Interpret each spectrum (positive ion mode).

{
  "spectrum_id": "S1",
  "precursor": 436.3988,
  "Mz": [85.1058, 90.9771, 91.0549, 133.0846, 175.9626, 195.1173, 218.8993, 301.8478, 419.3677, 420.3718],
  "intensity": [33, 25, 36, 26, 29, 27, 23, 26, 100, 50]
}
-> Ion formula probably C24H54NO5+. This scan alone may not settle the call. Observed at 499 s.

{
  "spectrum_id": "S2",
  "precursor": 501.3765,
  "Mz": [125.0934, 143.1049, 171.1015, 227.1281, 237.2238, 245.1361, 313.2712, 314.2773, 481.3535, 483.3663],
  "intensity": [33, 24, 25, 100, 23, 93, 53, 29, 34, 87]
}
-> Ion formula probably C28H53O7+. Another ion of the same compound would help confirm this. Observed at 483 s.

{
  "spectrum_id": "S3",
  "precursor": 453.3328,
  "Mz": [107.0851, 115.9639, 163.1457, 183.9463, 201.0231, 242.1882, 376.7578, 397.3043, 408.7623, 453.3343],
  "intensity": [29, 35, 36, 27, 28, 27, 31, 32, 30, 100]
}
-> Ion formula probably C28H46NaO3+. Another ion of the same compound would help confirm this. Some main peaks are unassigned, so the spectrum may be mixed. Observed at 497 s.

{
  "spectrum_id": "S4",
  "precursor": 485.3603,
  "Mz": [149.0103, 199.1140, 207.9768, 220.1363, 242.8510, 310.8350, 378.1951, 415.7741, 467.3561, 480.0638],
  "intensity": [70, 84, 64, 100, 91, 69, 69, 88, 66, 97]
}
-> Ion formula probably C29H50NaO4+. Another ion of the same compound would help confirm this. Some main peaks are unassigned, so the spectrum may be mixed. Observed at 490 s.

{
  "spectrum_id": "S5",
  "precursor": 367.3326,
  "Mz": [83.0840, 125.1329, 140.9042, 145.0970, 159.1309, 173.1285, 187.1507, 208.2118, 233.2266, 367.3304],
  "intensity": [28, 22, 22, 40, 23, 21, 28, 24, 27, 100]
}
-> Low-mass fragments fit 125.1329 C9H17+, 83.0840 C6H11+. No formula scored well. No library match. Observed at 495 s.

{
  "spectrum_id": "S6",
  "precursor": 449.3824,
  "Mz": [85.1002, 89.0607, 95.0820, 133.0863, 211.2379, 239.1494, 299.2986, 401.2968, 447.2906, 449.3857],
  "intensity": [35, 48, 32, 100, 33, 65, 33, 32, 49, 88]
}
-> Ion C25H53O6+, likely [M+H]+ of C25H52O6; structure open. Some main peaks are unassigned, so the spectrum may be mixed. Observed at 479 s.

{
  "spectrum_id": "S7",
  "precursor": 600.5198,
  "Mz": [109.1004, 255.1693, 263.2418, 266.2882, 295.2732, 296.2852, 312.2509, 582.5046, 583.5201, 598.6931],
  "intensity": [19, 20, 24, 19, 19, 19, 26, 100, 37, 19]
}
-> Ion formula probably C35H70NO6+. This scan alone may not settle the call. Some main peaks are unassigned, so the spectrum may be mixed. Observed at 504 s.

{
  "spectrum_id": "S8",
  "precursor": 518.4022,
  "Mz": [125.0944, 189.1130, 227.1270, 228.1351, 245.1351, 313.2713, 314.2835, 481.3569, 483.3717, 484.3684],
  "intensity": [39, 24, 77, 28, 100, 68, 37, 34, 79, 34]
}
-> Ion formula probably C28H56NO7+. This scan alone may not settle the call. Some main peaks are unassigned, so the spectrum may be mixed. Observed at 484 s.

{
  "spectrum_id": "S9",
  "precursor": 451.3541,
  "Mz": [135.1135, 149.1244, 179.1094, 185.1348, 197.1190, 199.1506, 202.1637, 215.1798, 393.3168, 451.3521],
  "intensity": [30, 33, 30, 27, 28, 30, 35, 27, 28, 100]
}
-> No formula scored well. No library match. Observed at 499 s.

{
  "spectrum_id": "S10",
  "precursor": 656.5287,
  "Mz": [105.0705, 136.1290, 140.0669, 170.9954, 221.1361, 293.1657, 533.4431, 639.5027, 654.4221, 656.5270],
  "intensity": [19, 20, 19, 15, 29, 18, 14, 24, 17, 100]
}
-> Ion formula probably C34H74NO10+. This scan alone may not settle the call. Observed at 492 s.

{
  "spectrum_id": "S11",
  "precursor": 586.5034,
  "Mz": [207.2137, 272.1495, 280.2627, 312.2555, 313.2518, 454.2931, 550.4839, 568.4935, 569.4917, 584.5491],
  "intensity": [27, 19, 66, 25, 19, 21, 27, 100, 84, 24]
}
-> Ion formula probably C34H68NO6+. Some main peaks are unassigned, so the spectrum may be mixed. Observed at 487 s.

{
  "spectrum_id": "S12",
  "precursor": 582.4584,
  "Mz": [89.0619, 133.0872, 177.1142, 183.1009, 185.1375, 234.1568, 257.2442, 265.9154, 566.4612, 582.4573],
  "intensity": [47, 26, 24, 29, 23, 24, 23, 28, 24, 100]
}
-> Ion formula probably C30H64NO9+. The call may need more than this one scan. Observed at 499 s.

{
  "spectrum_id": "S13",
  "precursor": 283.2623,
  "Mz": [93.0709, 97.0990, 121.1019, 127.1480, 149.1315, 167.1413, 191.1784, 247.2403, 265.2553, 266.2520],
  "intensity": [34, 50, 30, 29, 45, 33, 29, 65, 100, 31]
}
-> Composition C18H35O2+; not identified further. Some main peaks are unassigned, so the spectrum may be mixed. Observed at 483 s.

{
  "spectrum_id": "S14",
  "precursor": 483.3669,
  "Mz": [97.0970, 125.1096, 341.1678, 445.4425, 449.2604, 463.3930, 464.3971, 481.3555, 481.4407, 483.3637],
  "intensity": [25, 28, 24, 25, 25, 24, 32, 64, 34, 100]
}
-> Ion formula probably C28H51O6+. Possibly formed in the source. Some main peaks are unassigned, so the spectrum may be mixed. Observed at 486 s.

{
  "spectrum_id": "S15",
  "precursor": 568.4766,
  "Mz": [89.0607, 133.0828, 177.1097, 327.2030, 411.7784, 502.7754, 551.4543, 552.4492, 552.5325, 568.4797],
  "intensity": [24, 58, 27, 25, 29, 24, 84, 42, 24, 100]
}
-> Ion formula probably C30H66NO8+. This scan alone may not settle the call. Some main peaks are unassigned, so the spectrum may be mixed. Observed at 495 s.

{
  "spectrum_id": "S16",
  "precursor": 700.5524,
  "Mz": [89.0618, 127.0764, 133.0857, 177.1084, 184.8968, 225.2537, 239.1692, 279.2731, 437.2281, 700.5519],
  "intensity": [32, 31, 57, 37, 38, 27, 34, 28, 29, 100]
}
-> Ion formula probably C36H78NO11+. This scan alone may not settle the call. Some main peaks are unassigned, so the spectrum may be mixed. Observed at 490 s.

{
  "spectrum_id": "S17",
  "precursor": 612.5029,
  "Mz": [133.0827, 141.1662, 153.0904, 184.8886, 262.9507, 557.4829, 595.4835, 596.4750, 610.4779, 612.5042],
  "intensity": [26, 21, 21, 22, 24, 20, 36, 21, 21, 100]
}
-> Ion formula probably C32H70NO9+. This scan alone may not settle the call. Some main peaks are unassigned, so the spectrum may be mixed. Observed at 494 s.

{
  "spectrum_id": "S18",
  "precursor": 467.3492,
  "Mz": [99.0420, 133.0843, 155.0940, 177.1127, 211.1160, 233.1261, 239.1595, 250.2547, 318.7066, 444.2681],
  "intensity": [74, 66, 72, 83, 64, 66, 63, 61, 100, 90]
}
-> Ion formula probably C29H48NaO3+. Another ion of the same compound would help confirm this. Some main peaks are unassigned, so the spectrum may be mixed. Observed at 520 s.

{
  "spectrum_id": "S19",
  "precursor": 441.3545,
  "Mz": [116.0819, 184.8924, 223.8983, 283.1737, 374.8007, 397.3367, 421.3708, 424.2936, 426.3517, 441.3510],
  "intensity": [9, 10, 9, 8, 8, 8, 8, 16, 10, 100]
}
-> Ion formula probably C24H50NaO5+. Another ion of the same compound would help confirm this. Observed at 498 s.

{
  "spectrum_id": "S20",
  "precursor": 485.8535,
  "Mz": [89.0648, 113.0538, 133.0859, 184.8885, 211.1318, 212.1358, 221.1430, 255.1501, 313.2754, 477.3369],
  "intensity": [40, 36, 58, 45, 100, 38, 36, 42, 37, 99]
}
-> No formula scored well. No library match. Observed at 521 s.

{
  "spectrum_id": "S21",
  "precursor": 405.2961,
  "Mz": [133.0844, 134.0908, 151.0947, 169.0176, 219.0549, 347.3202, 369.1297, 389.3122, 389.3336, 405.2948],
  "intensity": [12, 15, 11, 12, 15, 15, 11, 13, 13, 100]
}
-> Ion formula probably C23H42NaO4+. Another ion of the same compound would help confirm this. Observed at 510 s.

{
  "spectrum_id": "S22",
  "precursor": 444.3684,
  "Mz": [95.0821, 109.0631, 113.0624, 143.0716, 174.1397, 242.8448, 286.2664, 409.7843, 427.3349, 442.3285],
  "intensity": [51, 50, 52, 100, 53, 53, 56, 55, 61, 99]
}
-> Ion formula probably C25H50NO5+. This scan alone may not settle the call. Some main peaks are unassigned, so the spectrum may be mixed. Observed at 513 s.

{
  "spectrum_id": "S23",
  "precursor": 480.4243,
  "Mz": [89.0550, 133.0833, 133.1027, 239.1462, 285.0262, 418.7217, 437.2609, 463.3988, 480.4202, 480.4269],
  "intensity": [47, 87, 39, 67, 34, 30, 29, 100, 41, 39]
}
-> Ion formula probably C26H58NO6+. Some main peaks are unassigned, so the spectrum may be mixed. Observed at 497 s.

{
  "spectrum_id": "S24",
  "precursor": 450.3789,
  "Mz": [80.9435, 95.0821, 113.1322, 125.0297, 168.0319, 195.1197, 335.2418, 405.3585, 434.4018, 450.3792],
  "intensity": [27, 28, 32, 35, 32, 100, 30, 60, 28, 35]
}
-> Neutral losses: CH3NO to 405.3585. Low-mass fragments fit 113.1322 C8H17+. No formula scored well. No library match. Observed at 506 s.

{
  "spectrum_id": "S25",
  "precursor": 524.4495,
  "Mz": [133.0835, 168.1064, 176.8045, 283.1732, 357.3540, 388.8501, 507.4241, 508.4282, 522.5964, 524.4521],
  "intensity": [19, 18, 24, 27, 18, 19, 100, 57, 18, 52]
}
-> Composition C28H62NO7+; not identified further. This scan alone may not settle the call. Some main peaks are unassigned, so the spectrum may be mixed. Observed at 497 s.

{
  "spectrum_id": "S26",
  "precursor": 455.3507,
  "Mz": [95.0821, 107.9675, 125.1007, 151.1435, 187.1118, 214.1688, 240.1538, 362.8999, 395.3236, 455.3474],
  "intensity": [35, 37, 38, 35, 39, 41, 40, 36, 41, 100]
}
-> Ion formula probably C30H47O3+. Some main peaks are unassigned, so the spectrum may be mixed. Observed at 493 s.

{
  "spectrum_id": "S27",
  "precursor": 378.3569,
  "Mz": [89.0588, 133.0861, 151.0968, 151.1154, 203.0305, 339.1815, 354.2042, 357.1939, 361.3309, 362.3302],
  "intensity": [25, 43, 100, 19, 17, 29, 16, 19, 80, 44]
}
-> Ion formula probably C21H48NO4+. This scan alone may not settle the call. Some main peaks are unassigned, so the spectrum may be mixed. Observed at 482 s.

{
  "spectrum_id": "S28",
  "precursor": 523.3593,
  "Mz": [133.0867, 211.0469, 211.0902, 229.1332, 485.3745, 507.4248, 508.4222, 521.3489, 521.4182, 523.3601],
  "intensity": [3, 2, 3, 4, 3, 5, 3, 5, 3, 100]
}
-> Composition C28H52NaO7+; not identified further. Another ion of the same compound would help confirm this. Observed at 486 s.

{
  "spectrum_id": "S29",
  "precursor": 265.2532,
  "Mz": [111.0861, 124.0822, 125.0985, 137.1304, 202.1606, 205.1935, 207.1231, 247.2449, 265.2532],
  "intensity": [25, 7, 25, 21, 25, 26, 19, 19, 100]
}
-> Ion formula probably C18H33O+. Observed at 486 s.

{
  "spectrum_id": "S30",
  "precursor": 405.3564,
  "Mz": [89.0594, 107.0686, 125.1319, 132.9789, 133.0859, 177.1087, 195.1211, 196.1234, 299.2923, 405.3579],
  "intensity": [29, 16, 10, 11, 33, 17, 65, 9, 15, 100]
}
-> Tentatively 2-[2-[2-(2-pentadecoxyethoxy)ethoxy]ethoxy]ethanol, CCCCCCCCCCCCCCCOCCOCCOCCOCCO or a related isomer (C23H48O5, [M+H]+). Estimated probability 0.60. Observed at 479 s.
Fragment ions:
125.1319 = C9H17+
195.1211 = C8H19O5+
299.2923 = C19H39O2+
405.3579 = C23H49O5+ precursor
Chance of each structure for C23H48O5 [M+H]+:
2-[2-[2-(2-pentadecoxyethoxy)ethoxy]ethoxy]ethanol, CCCCCCCCCCCCCCCOCCOCCOCCOCCO (0.60)
something else (0.40)

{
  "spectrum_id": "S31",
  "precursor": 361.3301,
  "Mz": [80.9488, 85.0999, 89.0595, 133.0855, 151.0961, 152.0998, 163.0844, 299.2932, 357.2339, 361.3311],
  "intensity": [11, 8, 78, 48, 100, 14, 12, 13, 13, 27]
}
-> Ion C21H45O4+, likely [M+H]+ of C21H44O4; structure open. This scan alone may not settle the call. Estimated probability 0.79. Observed at 480 s.
Fragment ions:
85.0999 = C6H13+
151.0961 = C6H15O4+
299.2932 = C19H39O2+ loss of C2H6O2
361.3311 = C21H45O4+ precursor
Chance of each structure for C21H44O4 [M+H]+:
2-[2-(2-pentadecoxyethoxy)ethoxy]ethanol, CCCCCCCCCCCCCCCOCCOCCOCCO (0.32)
1-[2-[2-(2-heptoxyethoxy)ethoxy]ethoxy]octane, CCCCCCCCOCCOCCOCCOCCCCCCC (0.03)
something else (0.65)

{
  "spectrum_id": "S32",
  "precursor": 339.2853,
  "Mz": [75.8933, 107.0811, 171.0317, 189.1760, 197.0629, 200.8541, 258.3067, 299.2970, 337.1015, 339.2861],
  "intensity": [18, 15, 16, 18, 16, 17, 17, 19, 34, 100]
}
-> Ion formula probably C19H40NaO3+. Another ion of the same compound would help confirm this. Some main peaks are unassigned, so the spectrum may be mixed. Observed at 483 s.

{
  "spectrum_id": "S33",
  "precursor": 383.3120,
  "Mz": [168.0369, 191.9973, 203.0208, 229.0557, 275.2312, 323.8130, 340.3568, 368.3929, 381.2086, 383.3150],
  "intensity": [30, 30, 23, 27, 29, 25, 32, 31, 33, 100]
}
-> Ion formula probably C21H44NaO4+. Another ion of the same compound would help confirm this. Some main peaks are unassigned, so the spectrum may be mixed. Observed at 483 s.

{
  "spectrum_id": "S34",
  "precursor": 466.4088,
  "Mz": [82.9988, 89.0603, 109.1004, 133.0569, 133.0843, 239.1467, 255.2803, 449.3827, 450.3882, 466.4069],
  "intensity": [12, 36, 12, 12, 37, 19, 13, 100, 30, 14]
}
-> Tentatively CCCCCCCCCCCCCCCOCCOCCOCCOCCOCCO or a related isomer (C25H52O6, [M+NH4]+). Class: Organooxygen compounds. This scan alone may not settle the call. Estimated probability 0.53. Observed at 480 s.
Fragment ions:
82.9988 = H3O5+
109.1004 = C8H13+
239.1467 = C10H23O6+
449.3827 = C25H53O6+ loss of NH3
466.4069 = C25H56NO6+ precursor
Chance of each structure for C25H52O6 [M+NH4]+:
CCCCCCCCCCCCCCCOCCOCCOCCOCCOCCO (0.53)
something else (0.47)

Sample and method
Organism: Homo sapiens
Mass spectrometer: maXis
Study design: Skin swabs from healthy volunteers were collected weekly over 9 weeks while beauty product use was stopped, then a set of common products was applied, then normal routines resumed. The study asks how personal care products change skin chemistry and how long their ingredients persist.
Method: C18 positive ESI, maXis Q-TOF
Time: week 8.5
Clinical group: healthy
Treatment: personal products resumed
Material: skin swab, Foot
Study: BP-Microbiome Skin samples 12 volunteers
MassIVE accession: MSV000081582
